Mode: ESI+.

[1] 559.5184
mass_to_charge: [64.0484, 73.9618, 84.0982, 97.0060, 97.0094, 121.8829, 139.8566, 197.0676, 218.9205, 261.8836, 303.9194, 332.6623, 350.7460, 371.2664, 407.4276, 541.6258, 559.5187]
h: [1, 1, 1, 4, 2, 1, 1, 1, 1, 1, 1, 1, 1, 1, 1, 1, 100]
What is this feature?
Ion formula C34H68N2NaO2+; adduct and structure open. Another ion of the same compound would help confirm this. RT = 15.2 min Collision energy 27.5.

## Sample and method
Source: Homo sapiens
Mass spectrometer: Thermo Q Exactive Orbitrap
Treatment: adipogenic differentiation cocktail
Strain: TERT-hWA
Time: day 6
Material: Adipocyte spheroids
Extract: hexane phase
Method: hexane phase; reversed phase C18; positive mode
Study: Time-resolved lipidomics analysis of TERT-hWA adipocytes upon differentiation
